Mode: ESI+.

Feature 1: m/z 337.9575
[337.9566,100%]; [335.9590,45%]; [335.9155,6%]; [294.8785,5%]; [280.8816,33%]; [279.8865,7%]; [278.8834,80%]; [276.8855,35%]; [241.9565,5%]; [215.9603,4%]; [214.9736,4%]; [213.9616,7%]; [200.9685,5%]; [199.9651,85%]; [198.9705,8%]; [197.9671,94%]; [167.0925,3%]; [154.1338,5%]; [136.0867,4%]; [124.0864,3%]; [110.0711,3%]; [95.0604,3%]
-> Reads as inorganic or metal-containing ion. (p = 0.80). Elutes at 3.1 min.

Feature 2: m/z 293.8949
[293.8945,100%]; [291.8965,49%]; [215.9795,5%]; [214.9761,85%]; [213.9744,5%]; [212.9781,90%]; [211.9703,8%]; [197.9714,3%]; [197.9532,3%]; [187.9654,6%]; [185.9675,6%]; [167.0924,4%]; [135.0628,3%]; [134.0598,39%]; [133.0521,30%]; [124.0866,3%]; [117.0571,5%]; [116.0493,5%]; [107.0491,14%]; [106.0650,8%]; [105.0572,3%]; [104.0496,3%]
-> Reads as inorganic or metal-containing ion. (p = 0.80). Elutes at 3.9 min.

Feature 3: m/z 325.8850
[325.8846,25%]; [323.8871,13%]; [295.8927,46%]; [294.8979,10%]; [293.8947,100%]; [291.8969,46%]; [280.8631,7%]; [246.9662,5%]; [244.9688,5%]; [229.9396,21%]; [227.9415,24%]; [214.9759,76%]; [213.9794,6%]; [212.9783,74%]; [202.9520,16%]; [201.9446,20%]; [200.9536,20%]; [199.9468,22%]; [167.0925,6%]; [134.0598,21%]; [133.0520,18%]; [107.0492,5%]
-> Reads as inorganic or metal-containing ion. (p = 0.80). Elutes at 4.1 min.

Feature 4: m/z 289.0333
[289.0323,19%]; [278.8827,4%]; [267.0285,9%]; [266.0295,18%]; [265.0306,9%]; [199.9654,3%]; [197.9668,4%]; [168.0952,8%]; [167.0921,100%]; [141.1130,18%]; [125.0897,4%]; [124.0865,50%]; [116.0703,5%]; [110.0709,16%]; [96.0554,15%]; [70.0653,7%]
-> Fragments with one fitting formula: 124.0865 C6H10N3+, 110.0709 C5H8N3+, 96.0554 C4H6N3+, 70.0653 C4H8N+. No formula scored well. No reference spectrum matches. Elutes at 4.6 min.

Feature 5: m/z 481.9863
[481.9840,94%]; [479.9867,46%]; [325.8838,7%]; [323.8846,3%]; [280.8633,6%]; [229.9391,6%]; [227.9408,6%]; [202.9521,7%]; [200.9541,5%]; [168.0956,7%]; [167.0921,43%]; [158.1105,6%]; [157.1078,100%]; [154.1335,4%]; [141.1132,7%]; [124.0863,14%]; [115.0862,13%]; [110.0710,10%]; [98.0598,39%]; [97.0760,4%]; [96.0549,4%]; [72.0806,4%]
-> Fragments with one fitting formula: 157.1078 C6H13N4O+, 141.1132 C6H13N4+, 124.0863 C6H10N3+, 115.0862 C5H11N2O+, 110.0710 C5H8N3+, 98.0598 C5H8NO+. No formula scored well. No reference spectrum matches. Elutes at 4.7 min.

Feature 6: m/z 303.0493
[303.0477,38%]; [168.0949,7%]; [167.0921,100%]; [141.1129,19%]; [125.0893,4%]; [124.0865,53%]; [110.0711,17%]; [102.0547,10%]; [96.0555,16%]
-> Fragments with one fitting formula: 124.0865 C6H10N3+, 110.0711 C5H8N3+, 102.0547 C4H8NO2+, 96.0555 C4H6N3+. Candidate ion formulas, none certain: C9H12N4O6P+, score 0.31. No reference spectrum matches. Elutes at 4.8 min.

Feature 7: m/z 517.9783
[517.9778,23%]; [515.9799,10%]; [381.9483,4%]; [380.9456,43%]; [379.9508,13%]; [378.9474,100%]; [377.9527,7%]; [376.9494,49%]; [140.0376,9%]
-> Reads as inorganic or metal-containing ion. (p = 0.80). Elutes at 5.0 min.

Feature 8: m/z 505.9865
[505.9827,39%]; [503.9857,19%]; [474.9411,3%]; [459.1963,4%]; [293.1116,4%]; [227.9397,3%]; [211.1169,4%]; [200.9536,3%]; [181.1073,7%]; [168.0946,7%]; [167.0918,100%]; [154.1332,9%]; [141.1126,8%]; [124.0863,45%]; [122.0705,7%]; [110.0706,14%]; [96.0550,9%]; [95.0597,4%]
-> Fragments with one fitting formula: 154.1332 C8H16N3+, 141.1126 C6H13N4+, 124.0863 C6H10N3+, 122.0705 C6H8N3+, 110.0706 C5H8N3+, 96.0550 C4H6N3+. No formula scored well. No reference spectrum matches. Elutes at 5.0 min.

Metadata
Organism or sample type: Suberea (sponge)
Run details: setting: Solomon Islands; method: C18 reversed phase, positive ESI, Bruker ImpactII Qq-TOF; material: frozen sponge tissue; extract: dichloromethane-methanol (1:1)
Project: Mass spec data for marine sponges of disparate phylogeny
Keywords: Marine sponge, Natural products
Accession: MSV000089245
